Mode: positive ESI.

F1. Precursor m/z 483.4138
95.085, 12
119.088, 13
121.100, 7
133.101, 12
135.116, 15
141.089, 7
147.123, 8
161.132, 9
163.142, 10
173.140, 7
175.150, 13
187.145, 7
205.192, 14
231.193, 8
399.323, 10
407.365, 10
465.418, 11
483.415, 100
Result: Fragments with one fitting formula: 161.132 C12H17+, 147.123 C5H15N4O+, 133.101 C10H13+. It comes off at 343 s.

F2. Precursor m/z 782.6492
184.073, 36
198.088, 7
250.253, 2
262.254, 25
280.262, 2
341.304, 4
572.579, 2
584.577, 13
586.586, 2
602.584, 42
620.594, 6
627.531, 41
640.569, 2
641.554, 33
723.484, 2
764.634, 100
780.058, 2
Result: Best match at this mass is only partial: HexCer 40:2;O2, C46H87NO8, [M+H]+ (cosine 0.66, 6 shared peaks). It comes off at 448 s.

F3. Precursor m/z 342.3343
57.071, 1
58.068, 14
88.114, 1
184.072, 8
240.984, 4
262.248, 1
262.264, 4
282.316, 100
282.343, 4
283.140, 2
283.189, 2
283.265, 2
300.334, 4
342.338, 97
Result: Precursor loses C2H4O2 to 282.316. Formula candidates: C21H44NO2+ 0.49. It comes off at 330 s.

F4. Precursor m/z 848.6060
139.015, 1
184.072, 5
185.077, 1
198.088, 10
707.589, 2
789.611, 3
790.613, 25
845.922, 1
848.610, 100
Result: Ion formula probably C49H87NO8P+. It comes off at 452 s.
Peak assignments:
  198.088 C6H17NO4P+
  789.611 C48H86O6P+
  848.610 C49H87NO8P+ precursor

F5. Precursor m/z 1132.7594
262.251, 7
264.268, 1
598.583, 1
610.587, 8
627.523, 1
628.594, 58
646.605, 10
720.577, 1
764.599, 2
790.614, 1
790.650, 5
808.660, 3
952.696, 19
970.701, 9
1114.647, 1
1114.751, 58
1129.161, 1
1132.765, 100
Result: C60H110NO18+; most likely C60H109NO18 as [M+H]+. No structure assigned. Class: Sphingolipids. It comes off at 427 s.
Structure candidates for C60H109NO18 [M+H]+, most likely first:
  CCCCCCCCCC=CCCC=CC(O)C(COC1OC(CO)C(OC2OC(CO)C(OC3OC(CO)C(O)C(O)C3O)C(O)C2O)C(O)C1O)NC(=O)CCCCCCCCCCCC=CCCCCCCCCCC: 0.16
  CCC=CCCC=CCCC=CC(O)C(COC1OC(CO)C(OC2OC(CO)C(OC3OC(CO)C(O)C(O)C3O)C(O)C2O)C(O)C1O)NC(=O)CCCCCCCCCCCCCCCCCCCCCCCCCC: 0.07
  CC=CCCC=CCCC=CC(O)C(COC1OC(CO)C(OC2OC(CO)C(OC3OC(CO)C(O)C(O)C3O)C(O)C2O)C(O)C1O)NC(=O)CCCCCCCCCCCCCCCCCCCCCCCCCCC: 0.05
  other: 0.72
Peak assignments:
  262.251 C18H32N+
  790.650 C48H88NO7+
  808.660 C48H90NO8+
  952.696 C50H98NO15+
  1114.751 C60H108NO17+
  1132.765 C60H110NO18+ precursor

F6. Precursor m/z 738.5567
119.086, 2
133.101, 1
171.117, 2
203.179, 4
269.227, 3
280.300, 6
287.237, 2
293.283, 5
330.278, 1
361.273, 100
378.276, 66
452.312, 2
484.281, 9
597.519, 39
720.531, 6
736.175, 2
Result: Formula candidates: C39H81NO9P+ 0.14. It comes off at 423 s.

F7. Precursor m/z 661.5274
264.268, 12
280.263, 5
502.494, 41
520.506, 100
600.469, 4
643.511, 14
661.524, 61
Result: Probably PE-Cer 34:1;O2, C36H73N2O6P, as [M+H]+. It comes off at 356 s.
Peak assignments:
  264.268 C18H34N+
  280.263 C18H34NO+
  502.494 C34H64NO+
  520.506 C34H66NO2+
  600.469 C34H67NO5P+
  643.511 C36H72N2O5P+
  661.524 C36H74N2O6P+ precursor

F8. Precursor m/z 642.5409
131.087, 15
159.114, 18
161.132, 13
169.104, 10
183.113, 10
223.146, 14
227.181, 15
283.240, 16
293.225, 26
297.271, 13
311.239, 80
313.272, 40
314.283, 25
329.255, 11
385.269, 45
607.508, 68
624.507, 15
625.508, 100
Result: Ion formula probably C41H72NO4+. It comes off at 448 s.
Peak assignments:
  131.087 C10H11+
  161.132 C12H17+
  227.181 C17H23+
  283.240 C21H31+
  293.225 C22H29+
  311.239 C22H31O+
  313.272 C19H37O3+
  314.283 C22H36N+
  607.508 C41H67O3+

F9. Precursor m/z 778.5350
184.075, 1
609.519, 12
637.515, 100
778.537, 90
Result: Ion formula probably C44H77NO8P+. It comes off at 396 s.

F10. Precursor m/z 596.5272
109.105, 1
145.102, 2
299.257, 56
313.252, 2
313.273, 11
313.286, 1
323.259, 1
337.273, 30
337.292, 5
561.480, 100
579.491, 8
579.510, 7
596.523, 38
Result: Composition C36H70NO5+; not identified further. It comes off at 438 s.

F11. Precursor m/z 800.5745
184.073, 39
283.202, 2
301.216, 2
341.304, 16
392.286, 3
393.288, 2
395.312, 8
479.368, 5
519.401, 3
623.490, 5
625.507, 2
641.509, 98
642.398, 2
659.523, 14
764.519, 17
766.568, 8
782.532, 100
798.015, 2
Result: Ion formula probably C44H83NO9P+. This ion alone may not settle the call. It comes off at 301 s.
Peak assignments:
  341.304 C21H41O3+
  395.312 C24H43O4+
  659.523 C41H71O6+

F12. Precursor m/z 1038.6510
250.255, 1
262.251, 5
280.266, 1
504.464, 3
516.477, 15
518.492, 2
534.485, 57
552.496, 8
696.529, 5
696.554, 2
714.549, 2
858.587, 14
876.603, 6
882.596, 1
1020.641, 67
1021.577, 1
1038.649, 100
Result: C52H96NO19+; most likely C52H95NO19 as [M+H]+. No structure assigned. Class: Sphingolipids. It comes off at 294 s.
Peak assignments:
  262.251 C18H32N+
  504.464 C29H62NO5+
  516.477 C34H62NO2+
  696.529 C36H74NO11+
  858.587 C46H84NO13+
  876.603 C46H86NO14+
  1020.641 C52H94NO18+
  1038.649 C52H96NO19+ precursor

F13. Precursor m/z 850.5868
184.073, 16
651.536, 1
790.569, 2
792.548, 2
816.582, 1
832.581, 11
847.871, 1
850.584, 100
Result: Precursor loses H2O to 832.581, C2H4O2 to 790.569. It comes off at 339 s.

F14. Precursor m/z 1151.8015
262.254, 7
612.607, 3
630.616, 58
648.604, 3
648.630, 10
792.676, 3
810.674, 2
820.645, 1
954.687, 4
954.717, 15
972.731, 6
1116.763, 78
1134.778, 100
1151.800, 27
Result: Tentatively iGb3Cer d18:1/24:1, CCCCCCCCC=CCCCCCCCCCCCCCC(=O)NC(COC1OC(CO)C(OC2OC(CO)C(O)C(OC3OC(CO)C(O)C(O)C3O)C2O)C(O)C1O)C(O)C=CCCCCCCCCCCCCC or a related isomer (C60H111NO18, [M+NH4]+). It comes off at 457 s.

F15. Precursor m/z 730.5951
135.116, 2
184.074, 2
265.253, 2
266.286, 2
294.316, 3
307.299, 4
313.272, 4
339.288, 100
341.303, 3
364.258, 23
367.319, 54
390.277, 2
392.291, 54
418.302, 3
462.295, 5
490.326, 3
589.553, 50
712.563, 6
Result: Formula candidates: C45H80NO6+ 0.36. It comes off at 458 s.

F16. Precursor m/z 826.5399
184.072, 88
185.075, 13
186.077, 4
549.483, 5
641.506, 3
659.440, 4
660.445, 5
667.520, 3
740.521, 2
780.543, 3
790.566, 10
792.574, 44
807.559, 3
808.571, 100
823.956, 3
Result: Ion formula probably C41H81NO13P+. It comes off at 303 s.

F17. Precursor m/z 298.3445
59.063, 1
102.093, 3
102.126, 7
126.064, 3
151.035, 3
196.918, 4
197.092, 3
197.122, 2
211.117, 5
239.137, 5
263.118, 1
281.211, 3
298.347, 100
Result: Ion formula probably C20H44N+. It comes off at 305 s.

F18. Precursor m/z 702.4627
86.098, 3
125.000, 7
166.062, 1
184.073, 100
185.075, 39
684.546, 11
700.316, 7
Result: Probably PS O-31:3, C37H68NO9P, as [M+H]+. It comes off at 324 s.
Peak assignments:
  125.000 C2H6O4P+

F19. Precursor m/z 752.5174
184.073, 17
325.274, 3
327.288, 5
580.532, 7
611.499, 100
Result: Composition C42H75NO8P+; not identified further. It comes off at 372 s.

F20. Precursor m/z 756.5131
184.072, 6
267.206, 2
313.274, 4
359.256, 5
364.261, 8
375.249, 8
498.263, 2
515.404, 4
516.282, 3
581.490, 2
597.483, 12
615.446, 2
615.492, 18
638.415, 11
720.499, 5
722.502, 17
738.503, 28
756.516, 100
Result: Ion formula probably C41H75NO9P+. It comes off at 296 s.
Peak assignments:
  267.206 C13H32O3P+
  313.274 C19H37O3+
  359.256 C23H35O3+
  375.249 C23H35O4+
  498.263 C25H41NO7P+
  638.415 C35H61NO7P+
  720.499 C41H71NO7P+
  738.503 C41H73NO8P+
  756.516 C41H75NO9P+ precursor

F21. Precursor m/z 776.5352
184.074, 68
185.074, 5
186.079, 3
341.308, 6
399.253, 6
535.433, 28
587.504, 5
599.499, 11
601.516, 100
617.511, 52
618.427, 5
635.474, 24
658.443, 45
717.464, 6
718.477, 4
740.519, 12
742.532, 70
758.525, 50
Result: Precursor loses H2O to 758.525, 2 H2O to 740.519. It comes off at 308 s.

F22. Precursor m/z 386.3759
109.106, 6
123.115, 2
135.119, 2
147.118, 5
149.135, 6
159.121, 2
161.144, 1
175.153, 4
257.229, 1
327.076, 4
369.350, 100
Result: Ion formula probably C27H48N+. This ion alone may not settle the call. It comes off at 361 s.
Peak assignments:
  147.118 C11H15+
  369.350 C27H45+

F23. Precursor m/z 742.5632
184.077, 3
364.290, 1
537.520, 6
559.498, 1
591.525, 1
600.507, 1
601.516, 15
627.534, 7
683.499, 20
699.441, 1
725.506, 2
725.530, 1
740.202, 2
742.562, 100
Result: Precursor loses C3H9N to 683.499. Formula candidates: C42H81NO7P+ 0.09. It comes off at 428 s.

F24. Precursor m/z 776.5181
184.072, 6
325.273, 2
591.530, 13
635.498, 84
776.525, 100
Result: Composition C44H75NO8P+; not identified further. It comes off at 365 s.

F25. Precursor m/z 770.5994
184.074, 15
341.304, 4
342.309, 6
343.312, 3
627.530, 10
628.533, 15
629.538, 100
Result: Tentatively the lipid PC O-36:4 (C44H82NO7P, [M+H]+). What was isolated is the M+2 isotope of that ion. It comes off at 413 s.

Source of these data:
Organism or sample type: Mus musculus
Enos background: +/+
Genotype: db/m
Health: control
Material: kidney
Study: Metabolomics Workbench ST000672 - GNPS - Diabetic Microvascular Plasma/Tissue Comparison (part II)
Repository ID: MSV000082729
